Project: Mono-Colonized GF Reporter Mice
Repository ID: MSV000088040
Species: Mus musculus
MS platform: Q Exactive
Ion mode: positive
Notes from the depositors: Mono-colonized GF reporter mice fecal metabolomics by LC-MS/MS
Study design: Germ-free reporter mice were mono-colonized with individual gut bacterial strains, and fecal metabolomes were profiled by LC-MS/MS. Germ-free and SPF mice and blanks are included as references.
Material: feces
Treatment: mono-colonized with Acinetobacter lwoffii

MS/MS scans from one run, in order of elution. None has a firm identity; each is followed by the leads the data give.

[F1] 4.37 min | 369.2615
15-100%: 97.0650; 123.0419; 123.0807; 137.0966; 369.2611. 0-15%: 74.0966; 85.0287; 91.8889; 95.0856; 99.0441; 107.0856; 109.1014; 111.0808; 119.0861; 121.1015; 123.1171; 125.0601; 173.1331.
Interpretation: By mass alone: 173.1331 C13H17+, 137.0966 C9H13O+, 125.0601 C7H9O2+, 123.1171 C9H15+, 121.1015 C9H13+, 119.0861 C9H11+, 111.0808 C7H11O+, 109.1014 C8H13+, 107.0856 C8H11+, 97.0650 C6H9O+, 95.0856 C7H11+, 85.0287 C4H5O2+, 74.0966 C4H12N+.

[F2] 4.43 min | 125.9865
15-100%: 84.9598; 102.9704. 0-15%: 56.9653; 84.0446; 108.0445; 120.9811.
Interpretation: Reads as calcium adduct ion (CaC3H4NO2+).

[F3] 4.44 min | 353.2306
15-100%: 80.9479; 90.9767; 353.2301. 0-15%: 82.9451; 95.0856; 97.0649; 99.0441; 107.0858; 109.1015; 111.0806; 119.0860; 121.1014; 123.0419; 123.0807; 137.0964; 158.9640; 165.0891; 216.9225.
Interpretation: By mass alone: 137.0964 C9H13O+, 121.1014 C9H13+, 119.0860 C9H11+, 111.0806 C7H11O+, 109.1015 C8H13+, 107.0858 C8H11+, 99.0441 C5H7O2+, 97.0649 C6H9O+, 95.0856 C7H11+.

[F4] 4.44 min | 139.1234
15-100%: 139.1234 [precursor]. 0-15%: 56.9653; 70.0654 [C4H8N+ (loss of C4H7N)]; 72.9375; 74.0967 [C4H12N+ (loss of C4H3N)]; 79.0544 [C6H7+ (loss of C2H8N2)]; 81.0700 [C6H9+ (loss of C2H6N2)]; 93.0699 [C7H9+ (loss of CH6N2)]; 95.0856 [C7H11+ (loss of CH4N2)]; 96.0807 [C6H10N+ (loss of C2H5N)]; 97.0648; 97.0761 [C5H9N2+ (loss of C3H6)]; 98.0965 [C6H12N+ (loss of C2H3N)]; 111.0919 [C6H11N2+ (loss of C2H4)]; 113.9640; 116.9721; 121.1013; 124.1124.
Interpretation: Ion formula probably C8H15N2+. This spectrum alone may not be enough to confirm it.

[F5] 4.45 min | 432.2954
15-100%: 55.0548 [C4H7+]; 57.0340 [C3H5O+]; 59.0497 [C3H7O+]; 95.0856 [C7H11+]; 97.0649 [C6H9O+]; 99.0441 [C5H7O2+]; 101.0599 [C5H9O2+]; 107.0858 [C8H11+]; 109.0651 [C7H9O+]; 109.1015 [C8H13+]; 111.0806 [C7H11O+]; 113.0598 [C6H9O2+]; 115.0755 [C6H11O2+]; 119.0859 [C9H11+]; 121.1014 [C9H13+]; 123.0807; 123.1170 [C9H15+]; 127.0756 [C7H11O2+].
Interpretation: C22H42NO7+; most likely C22H38O7 as [M+NH4]+. No structure assigned.

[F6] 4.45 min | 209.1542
15-100%: 139.1234; 209.1539 [precursor]. 0-15%: 69.0702 [C5H9+]; 80.9480; 82.9451; 84.9598; 87.0441 [C4H7O2+]; 95.0855 [C7H11+]; 107.0856 [C8H11+]; 109.1012 [C8H13+]; 113.0598 [C6H9O2+ (loss of C7H12)]; 123.0804; 146.0300; 151.0755 [C9H11O2+ (loss of C4H10)]; 151.1117 [C10H15O+ (loss of C3H6O)]; 167.1542; 168.0768; 193.1226 [C12H17O2+ (loss of CH4)].
Interpretation: Ion formula probably C13H21O2+.
Candidates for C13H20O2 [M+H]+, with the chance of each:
CC(=O)C=CC12OC1(C)CCCC2(C)C 0.46
something else 0.54

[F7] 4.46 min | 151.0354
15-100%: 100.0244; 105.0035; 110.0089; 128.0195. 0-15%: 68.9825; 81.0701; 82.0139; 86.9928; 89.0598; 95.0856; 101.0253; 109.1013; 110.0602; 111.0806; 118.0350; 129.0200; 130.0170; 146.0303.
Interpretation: Reads as magnesium adduct ion (MgC5H7N2O2+).

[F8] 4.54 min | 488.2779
15-100%: 70.0654 [C4H8N+]; 86.0965 [C5H12N+]; 90.9767; 97.0651 [C6H9O+]; 99.0441 [C5H7O2+]; 116.0708 [C5H10NO2+]; 123.0807. 0-15%: 74.0967 [C4H12N+]; 95.0856 [C7H11+]; 99.0806 [C6H11O+]; 109.0650 [C7H9O+]; 109.1014 [C8H13+]; 113.0599 [C6H9O2+]; 115.0755 [C6H11O2+]; 121.1015 [C9H13+]; 137.0963 [C9H13O+]; 169.0859 [C9H13O3+]; 216.9226.
Interpretation: Ion formula probably C26H38N3O6+. Likely class: Carboxylic acids and derivatives. This scan alone may not settle the call.

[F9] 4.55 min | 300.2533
15-100%: 69.0702 [C5H9+]; 83.0857 [C6H11+]; 89.0598; 95.0856 [C7H11+]; 97.0649 [C6H9O+]; 109.1013 [C8H13+]; 111.1170 [C8H15+]; 113.0598 [C6H9O2+]; 121.0650 [C8H9O+]; 121.1014 [C9H13+]; 127.1120 [C8H15O+]; 149.0964 [C10H13O+]; 149.1328 [C11H17+]; 155.1068 [C9H15O2+]; 221.1902 [C15H25O+ (loss of C2H9NO2)]; 249.1848; 267.1956; 285.2063.
Interpretation: C17H34NO3+; most likely C17H30O3 as [M+NH4]+. No structure assigned.

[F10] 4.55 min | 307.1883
15-100%: 307.1880 [precursor]. 0-15%: 59.0497 [C3H7O+]; 69.0703 [C5H9+]; 73.0652 [C4H9O+]; 81.0702 [C6H9+]; 90.9768; 93.0701 [C7H9+]; 95.0857 [C7H11+]; 97.0648 [C6H9O+]; 109.0649 [C7H9O+]; 113.0603 [C6H9O2+]; 115.0757 [C6H11O2+]; 121.1014 [C9H13+]; 123.0811; 125.0966 [C8H13O+]; 137.0966 [C9H13O+]; 151.1125 [C10H15O+]; 247.1672 [C14H24NaO2+ (loss of C2H4O2)].
Interpretation: Ion formula probably C16H28NaO4+.

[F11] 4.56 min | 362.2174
15-100%: 55.0548 [C4H7+]; 57.0340 [C3H5O+]; 59.0496 [C3H7O+]; 69.0702 [C5H9+]; 71.0495 [C4H7O+]; 85.0649 [C5H9O+]; 90.9767; 95.0855 [C7H11+]; 97.0649 [C6H9O+]; 99.0441 [C5H7O2+]; 101.0598 [C5H9O2+]; 109.1014 [C8H13+]; 111.0806 [C7H11O+]; 113.0599 [C6H9O2+]; 123.0807; 158.9641; 275.1982. 0-15%: 115.0756 [C6H11O2+].
Interpretation: C17H32NO7+; most likely C17H28O7 as [M+NH4]+. No structure assigned.

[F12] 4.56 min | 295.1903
15-100%: 67.0546 [C5H7+]; 80.9480; 81.0701 [C6H9+]; 83.0857 [C6H11+]; 90.9767; 95.0856 [C7H11+]; 97.0649 [C6H9O+]; 99.0441 [C5H7O2+]; 109.1013 [C8H13+]; 119.0857 [C9H11+]; 121.1014 [C9H13+]; 123.0806; 125.0964 [C8H13O+]; 135.1172 [C10H15+]; 137.0965 [C9H13O+]; 158.9641; 159.1169 [C12H15+]. 0-15%: 69.0702 [C5H9+].
Interpretation: Ion formula probably C17H27O4+.

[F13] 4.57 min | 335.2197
15-100%: 80.9480; 90.9766; 95.0854 [C7H11+]; 97.0649 [C6H9O+]; 99.0442 [C5H7O2+]; 107.0855 [C8H11+]; 109.1014 [C8H13+]; 123.0807; 123.1170 [C9H15+]; 277.1772 [C15H26NaO3+ (loss of C3H6O)]; 335.2193 [precursor]. 0-15%: 91.8899; 101.0598 [C5H9O2+]; 113.0597 [C6H9O2+]; 123.0417 [C5H8NaO2+]; 137.0965 [C9H13O+]; 158.8503; 202.9612.
Interpretation: C18H32NaO4+; most likely C18H32O4 as [M+Na]+. No structure assigned. This scan alone may not settle the call.

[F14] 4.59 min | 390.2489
15-100%: 149.0235 [C8H5O3+]. 0-15%: 57.0704 [C4H9+]; 71.0858 [C5H11+]; 91.0542; 95.0855; 97.0648; 99.0441; 113.0599; 123.0805; 123.1170; 150.0268; 167.0340 [C8H7O4+].
Interpretation: Ion formula probably C19H36NO7+. This scan alone may not settle the call.

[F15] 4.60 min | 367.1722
15-100%: 121.0626 [C6H10NaO+]; 123.0418 [C5H8NaO2+]; 123.0805; 137.0576 [C6H10NaO2+]; 237.1098 [C11H18NaO4+]. 0-15%: 80.9482; 90.9767; 95.0855 [C7H11+]; 96.9219; 97.0649 [C6H9O+]; 99.0441 [C5H7O2+]; 109.1016 [C8H13+]; 113.0598 [C6H9O2+]; 163.1116 [C11H15O+]; 164.0810; 165.0523 [C7H10NaO3+]; 179.0683 [C8H12NaO3+]; 239.1260 [C11H20NaO4+].
Interpretation: C17H28NaO7+; most likely C17H28O7 as [M+Na]+. No structure assigned.
